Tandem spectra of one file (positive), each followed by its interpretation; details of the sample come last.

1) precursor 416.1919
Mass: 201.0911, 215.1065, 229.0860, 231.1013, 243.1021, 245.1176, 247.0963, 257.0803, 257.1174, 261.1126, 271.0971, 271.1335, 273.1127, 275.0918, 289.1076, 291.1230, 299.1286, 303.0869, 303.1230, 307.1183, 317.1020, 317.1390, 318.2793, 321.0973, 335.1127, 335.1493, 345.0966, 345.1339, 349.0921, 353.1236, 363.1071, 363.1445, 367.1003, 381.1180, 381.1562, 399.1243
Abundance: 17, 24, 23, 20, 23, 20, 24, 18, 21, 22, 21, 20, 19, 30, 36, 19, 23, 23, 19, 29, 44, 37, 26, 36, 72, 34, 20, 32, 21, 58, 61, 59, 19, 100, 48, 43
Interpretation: Likely formula C19H26O9 ([M+NH4]+, ion C19H30NO9+). Retention 3.8 min.
Annotated peaks: 201.0911: C13H13O2+ | 215.1065: C14H15O2+ | 257.1174: C16H17O3+ | 271.0971: C16H15O4+ | 271.1335: C17H19O3+ | 273.1127: C16H17O4+ | 289.1076: C16H17O5+ | 291.1230: C16H19O5+ | 299.1286: C18H19O4+ | 303.0869: C16H15O6+ | 303.1230: C17H19O5+ | 307.1183: C16H19O6+ | 317.1020: C17H17O6+ | 317.1390: C18H21O5+ | 321.0973: C16H17O7+ | 335.1127: C17H19O7+ | 335.1493: C18H23O6+ | 345.1339: C19H21O6+ | 353.1236: C17H21O8+ | 363.1445: C19H23O7+ | 381.1562: C19H25O8+

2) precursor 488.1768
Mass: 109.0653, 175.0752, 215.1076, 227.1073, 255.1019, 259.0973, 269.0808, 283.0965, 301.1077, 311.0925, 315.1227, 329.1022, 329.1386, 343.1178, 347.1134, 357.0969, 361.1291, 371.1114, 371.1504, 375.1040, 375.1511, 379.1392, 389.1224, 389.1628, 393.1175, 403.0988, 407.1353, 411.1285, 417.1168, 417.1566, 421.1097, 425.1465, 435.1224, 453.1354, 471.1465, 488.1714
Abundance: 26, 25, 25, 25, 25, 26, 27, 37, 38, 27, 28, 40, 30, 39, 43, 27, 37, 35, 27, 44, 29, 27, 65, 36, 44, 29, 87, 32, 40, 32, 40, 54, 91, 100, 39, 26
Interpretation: Likely formula C21H26O12 ([M+NH4]+, ion C21H30NO12+). Retention 3.9 min.

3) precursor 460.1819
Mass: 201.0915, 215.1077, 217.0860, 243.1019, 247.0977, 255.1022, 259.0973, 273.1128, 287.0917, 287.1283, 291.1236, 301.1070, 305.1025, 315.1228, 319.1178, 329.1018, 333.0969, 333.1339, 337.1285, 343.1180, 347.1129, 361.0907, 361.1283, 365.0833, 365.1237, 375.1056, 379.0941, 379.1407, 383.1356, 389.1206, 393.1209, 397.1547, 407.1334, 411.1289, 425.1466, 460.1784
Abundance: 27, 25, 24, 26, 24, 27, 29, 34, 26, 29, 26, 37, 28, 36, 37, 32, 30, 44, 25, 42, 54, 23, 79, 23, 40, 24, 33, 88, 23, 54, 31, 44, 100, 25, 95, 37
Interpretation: Ion formula C20H30NO11+; adduct and structure open. Retention 4.0 min.
Annotated peaks: 201.0915: C13H13O2+ | 215.1077: C14H15O2+ | 217.0860: C13H13O3+ | 243.1019: C15H15O3+ | 247.0977: C14H15O4+ | 287.1283: C17H19O4+ | 291.1236: C16H19O5+ | 315.1228: C18H19O5+ | 319.1178: C17H19O6+ | 333.0969: C17H17O7+ | 333.1339: C18H21O6+ | 337.1285: C17H21O7+ | 343.1180: C19H19O6+ | 347.1129: C18H19O7+ | 361.1283: C19H21O7+ | 365.1237: C18H21O8+ | 379.1407: C19H23O8+ | 383.1356: C18H23O9+ | 393.1209: C19H21O9+ | 411.1289: C19H23O10+ | 425.1466: C20H25O10+ | 460.1784: C20H30NO11+ precursor

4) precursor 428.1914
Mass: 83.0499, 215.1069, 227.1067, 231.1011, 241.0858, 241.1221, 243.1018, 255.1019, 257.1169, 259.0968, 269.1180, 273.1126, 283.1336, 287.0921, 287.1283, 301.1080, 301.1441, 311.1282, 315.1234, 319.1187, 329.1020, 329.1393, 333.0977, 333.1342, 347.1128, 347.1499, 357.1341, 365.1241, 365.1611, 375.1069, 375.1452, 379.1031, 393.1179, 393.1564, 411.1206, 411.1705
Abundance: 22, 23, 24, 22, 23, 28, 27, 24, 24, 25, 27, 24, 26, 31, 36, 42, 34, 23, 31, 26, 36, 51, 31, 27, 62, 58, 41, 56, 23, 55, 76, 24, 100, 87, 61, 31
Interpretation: Likely formula C20H26O9 ([M+NH4]+, ion C20H30NO9+). Retention 4.0 min.
Annotated peaks: 83.0499: C5H7O+ | 215.1069: C14H15O2+ | 227.1067: C15H15O2+ | 269.1180: C17H17O3+ | 283.1336: C18H19O3+ | 287.1283: C17H19O4+ | 301.1080: C17H17O5+ | 301.1441: C18H21O4+ | 311.1282: C19H19O4+ | 315.1234: C18H19O5+ | 319.1187: C17H19O6+ | 329.1020: C18H17O6+ | 329.1393: C19H21O5+ | 333.0977: C17H17O7+ | 333.1342: C18H21O6+ | 347.1128: C18H19O7+ | 347.1499: C19H23O6+ | 357.1341: C20H21O6+ | 365.1241: C18H21O8+ | 365.1611: C19H25O7+ | 375.1452: C20H23O7+ | 393.1564: C20H25O8+

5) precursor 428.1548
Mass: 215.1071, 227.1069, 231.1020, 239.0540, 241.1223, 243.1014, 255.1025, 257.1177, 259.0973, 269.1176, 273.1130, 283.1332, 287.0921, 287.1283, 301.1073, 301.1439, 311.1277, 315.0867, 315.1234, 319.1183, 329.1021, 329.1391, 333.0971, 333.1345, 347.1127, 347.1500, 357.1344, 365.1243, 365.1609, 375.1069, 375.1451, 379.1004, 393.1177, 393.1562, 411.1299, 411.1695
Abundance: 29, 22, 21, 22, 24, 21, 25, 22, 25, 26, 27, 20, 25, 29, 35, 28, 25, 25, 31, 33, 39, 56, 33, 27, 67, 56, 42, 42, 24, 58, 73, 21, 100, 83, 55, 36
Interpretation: Likely formula C19H22O10 ([M+NH4]+, ion C19H26NO10+). Retention 4.0 min.
Annotated peaks: 215.1071: C14H15O2+ | 227.1069: C15H15O2+ | 231.1020: C14H15O3+ | 241.1223: C16H17O2+ | 255.1025: C16H15O3+ | 257.1177: C16H17O3+ | 259.0973: C15H15O4+ | 269.1176: C17H17O3+ | 273.1130: C16H17O4+ | 283.1332: C18H19O3+ | 287.0921: C16H15O5+ | 287.1283: C17H19O4+ | 301.1073: C17H17O5+ | 301.1439: C18H21O4+ | 315.0867: C17H15O6+ | 315.1234: C18H19O5+ | 319.1183: C17H19O6+ | 329.1021: C18H17O6+ | 333.0971: C17H17O7+ | 333.1345: C18H21O6+ | 347.1127: C18H19O7+ | 365.1243: C18H21O8+ | 411.1299: C19H23O10+

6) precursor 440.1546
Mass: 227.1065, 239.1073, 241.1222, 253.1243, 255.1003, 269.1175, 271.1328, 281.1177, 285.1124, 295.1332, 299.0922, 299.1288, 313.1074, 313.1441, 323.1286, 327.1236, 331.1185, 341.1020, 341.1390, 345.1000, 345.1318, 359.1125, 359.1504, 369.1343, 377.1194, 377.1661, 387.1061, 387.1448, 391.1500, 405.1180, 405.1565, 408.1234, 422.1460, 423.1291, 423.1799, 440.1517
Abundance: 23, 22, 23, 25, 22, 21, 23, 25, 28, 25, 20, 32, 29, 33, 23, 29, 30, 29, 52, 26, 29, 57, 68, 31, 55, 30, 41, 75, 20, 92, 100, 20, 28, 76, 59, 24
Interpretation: Tentative composition C18H27NNaO10+. Another ion of the same compound would help confirm this. Retention 4.1 min.

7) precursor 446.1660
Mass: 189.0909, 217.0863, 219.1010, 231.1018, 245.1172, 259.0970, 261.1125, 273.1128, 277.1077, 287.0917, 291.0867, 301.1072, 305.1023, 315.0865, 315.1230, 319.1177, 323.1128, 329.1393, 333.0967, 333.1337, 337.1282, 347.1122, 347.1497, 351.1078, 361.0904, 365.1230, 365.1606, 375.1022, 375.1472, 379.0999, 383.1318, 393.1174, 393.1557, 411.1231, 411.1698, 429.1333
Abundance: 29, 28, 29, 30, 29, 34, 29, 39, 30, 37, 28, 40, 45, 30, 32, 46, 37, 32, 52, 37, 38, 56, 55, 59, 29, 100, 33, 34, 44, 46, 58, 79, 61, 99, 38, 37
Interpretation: Tentative composition C19H28NO11+. Retention 4.1 min.
Annotated peaks: 189.0909: C12H13O2+ | 217.0863: C13H13O3+ | 231.1018: C14H15O3+ | 245.1172: C15H17O3+ | 261.1125: C15H17O4+ | 273.1128: C16H17O4+ | 277.1077: C15H17O5+ | 287.0917: C16H15O5+ | 301.1072: C17H17O5+ | 305.1023: C16H17O6+ | 315.0865: C17H15O6+ | 315.1230: C18H19O5+ | 319.1177: C17H19O6+ | 323.1128: C16H19O7+ | 333.1337: C18H21O6+ | 337.1282: C17H21O7+ | 351.1078: C17H19O8+ | 365.1230: C18H21O8+

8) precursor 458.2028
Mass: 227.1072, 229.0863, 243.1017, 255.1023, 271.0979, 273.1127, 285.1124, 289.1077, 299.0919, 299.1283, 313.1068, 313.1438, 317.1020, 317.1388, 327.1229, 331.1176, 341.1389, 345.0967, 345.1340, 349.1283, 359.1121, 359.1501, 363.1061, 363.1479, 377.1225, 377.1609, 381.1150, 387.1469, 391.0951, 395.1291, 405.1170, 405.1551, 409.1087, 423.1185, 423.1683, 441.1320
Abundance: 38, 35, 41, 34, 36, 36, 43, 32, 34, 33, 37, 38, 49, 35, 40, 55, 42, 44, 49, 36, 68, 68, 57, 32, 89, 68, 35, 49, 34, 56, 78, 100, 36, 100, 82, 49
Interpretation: Likely formula C21H28O10 ([M+NH4]+, ion C21H32NO10+). Retention 4.2 min.

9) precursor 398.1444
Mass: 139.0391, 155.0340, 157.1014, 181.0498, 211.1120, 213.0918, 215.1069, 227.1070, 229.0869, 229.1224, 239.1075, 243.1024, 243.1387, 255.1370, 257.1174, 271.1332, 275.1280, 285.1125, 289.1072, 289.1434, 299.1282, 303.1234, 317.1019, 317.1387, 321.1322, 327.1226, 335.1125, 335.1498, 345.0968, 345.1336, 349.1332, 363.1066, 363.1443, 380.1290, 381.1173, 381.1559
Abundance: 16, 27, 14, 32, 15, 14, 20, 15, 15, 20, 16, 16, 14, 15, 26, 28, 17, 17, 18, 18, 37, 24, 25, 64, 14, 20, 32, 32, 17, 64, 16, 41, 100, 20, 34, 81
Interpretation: Ion formula C18H24NO9+; adduct and structure open. Retention 4.3 min.

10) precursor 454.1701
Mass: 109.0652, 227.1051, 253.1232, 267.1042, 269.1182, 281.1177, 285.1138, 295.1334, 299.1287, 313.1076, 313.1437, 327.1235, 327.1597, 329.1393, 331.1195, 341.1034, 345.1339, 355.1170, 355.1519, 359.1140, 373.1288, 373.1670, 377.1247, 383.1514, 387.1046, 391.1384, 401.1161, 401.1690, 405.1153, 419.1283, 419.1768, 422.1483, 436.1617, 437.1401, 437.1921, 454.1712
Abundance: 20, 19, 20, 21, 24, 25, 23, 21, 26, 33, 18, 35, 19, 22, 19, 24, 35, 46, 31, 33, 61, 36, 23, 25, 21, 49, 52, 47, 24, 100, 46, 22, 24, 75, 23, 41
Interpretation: Tentative composition C21H28NO10+. Another ion of the same compound would help confirm this. Retention 4.3 min.
Annotated peaks: 109.0652: C7H9O+ | 253.1232: C17H17O2+ | 269.1182: C17H17O3+ | 281.1177: C18H17O3+ | 285.1138: C17H17O4+ | 295.1334: C19H19O3+ | 299.1287: C18H19O4+ | 313.1076: C18H17O5+ | 313.1437: C19H21O4+ | 327.1235: C19H19O5+ | 327.1597: C20H23O4+ | 329.1393: C19H21O5+ | 331.1195: C18H19O6+ | 341.1034: C19H17O6+ | 345.1339: C19H21O6+ | 359.1140: C19H19O7+ | 373.1288: C20H21O7+ | 377.1247: C19H21O8+ | 401.1690: C18H27NO9+• | 436.1617: C21H26NO9+ | 454.1712: C21H28NO10+ precursor

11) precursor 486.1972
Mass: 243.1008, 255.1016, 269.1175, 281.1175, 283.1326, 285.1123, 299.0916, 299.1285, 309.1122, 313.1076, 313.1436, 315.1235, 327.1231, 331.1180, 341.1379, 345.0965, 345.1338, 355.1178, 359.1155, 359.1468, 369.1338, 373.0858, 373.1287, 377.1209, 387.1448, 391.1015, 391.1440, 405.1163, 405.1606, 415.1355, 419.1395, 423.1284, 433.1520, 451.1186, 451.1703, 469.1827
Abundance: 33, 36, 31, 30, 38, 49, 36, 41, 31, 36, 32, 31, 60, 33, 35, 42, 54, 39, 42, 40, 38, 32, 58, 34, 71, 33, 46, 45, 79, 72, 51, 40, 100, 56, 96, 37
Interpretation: Likely formula C22H28O11 ([M+NH4]+, ion C22H32NO11+). Retention 4.3 min.

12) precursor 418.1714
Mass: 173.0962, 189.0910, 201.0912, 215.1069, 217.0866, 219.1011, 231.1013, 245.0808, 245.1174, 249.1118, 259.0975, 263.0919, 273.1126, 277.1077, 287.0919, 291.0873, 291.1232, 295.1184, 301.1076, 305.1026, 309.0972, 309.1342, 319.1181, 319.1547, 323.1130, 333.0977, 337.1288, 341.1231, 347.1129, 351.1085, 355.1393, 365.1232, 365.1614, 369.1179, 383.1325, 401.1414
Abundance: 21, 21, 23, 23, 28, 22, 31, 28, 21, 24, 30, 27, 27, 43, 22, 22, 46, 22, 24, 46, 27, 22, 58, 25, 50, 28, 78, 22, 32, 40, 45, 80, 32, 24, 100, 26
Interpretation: Likely formula C18H24O10 ([M+NH4]+, ion C18H28NO10+). Retention 4.3 min.
Annotated peaks: 173.0962: C12H13O+ | 189.0910: C12H13O2+ | 201.0912: C13H13O2+ | 215.1069: C14H15O2+ | 217.0866: C13H13O3+ | 245.1174: C15H17O3+ | 259.0975: C15H15O4+ | 273.1126: C16H17O4+ | 277.1077: C15H17O5+ | 287.0919: C16H15O5+ | 291.0873: C15H15O6+ | 291.1232: C16H19O5+ | 295.1184: C15H19O6+ | 301.1076: C17H17O5+ | 305.1026: C16H17O6+ | 309.0972: C15H17O7+ | 309.1342: C16H21O6+ | 319.1181: C17H19O6+ | 323.1130: C16H19O7+ | 333.0977: C17H17O7+ | 337.1288: C17H21O7+ | 341.1231: C16H21O8+ | 347.1129: C18H19O7+ | 351.1085: C17H19O8+ | 355.1393: C17H23O8+ | 365.1232: C18H21O8+

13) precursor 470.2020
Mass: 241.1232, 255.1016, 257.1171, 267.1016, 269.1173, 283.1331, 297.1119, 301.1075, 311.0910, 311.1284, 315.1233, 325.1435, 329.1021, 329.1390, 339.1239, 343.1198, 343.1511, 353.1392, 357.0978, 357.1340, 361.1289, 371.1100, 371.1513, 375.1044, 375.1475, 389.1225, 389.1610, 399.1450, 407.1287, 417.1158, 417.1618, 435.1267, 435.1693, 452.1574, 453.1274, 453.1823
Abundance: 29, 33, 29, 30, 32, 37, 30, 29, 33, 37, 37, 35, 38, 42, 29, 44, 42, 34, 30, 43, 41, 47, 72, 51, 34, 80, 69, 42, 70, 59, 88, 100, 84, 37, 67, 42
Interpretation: Ion formula C22H32NO10+; adduct and structure open. Retention 4.3 min.

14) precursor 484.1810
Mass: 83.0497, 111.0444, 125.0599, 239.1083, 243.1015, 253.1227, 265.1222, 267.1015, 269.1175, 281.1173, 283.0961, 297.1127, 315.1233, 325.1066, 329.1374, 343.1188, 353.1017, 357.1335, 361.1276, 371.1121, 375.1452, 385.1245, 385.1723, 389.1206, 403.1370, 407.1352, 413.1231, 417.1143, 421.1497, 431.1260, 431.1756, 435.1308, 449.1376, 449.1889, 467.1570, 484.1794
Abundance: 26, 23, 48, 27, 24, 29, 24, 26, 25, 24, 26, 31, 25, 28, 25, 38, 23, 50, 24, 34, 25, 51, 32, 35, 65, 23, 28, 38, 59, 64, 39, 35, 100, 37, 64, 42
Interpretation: Tentative composition C22H30NO11+. A better scan would help confirm this. Retention 4.3 min.

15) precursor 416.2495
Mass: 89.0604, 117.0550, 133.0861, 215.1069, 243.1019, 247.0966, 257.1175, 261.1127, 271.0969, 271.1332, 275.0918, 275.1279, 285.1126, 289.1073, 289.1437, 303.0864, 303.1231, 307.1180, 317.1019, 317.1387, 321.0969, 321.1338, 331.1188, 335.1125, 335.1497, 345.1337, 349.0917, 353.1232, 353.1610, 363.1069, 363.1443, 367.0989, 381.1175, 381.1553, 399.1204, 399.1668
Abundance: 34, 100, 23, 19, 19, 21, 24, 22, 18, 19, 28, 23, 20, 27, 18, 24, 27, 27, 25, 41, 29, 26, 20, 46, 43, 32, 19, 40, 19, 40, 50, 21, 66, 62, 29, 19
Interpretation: Likely formula C17H34O10 ([M+NH4]+, ion C17H38NO10+). Some main peaks are unassigned, so the spectrum may be mixed. Retention 4.4 min.

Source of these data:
Source given for the study: environmental samples
Mass spectrometer: Q Exactive
Preparation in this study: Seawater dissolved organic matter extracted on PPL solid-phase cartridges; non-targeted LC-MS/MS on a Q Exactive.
Extract: PPL solid-phase extraction
Setting: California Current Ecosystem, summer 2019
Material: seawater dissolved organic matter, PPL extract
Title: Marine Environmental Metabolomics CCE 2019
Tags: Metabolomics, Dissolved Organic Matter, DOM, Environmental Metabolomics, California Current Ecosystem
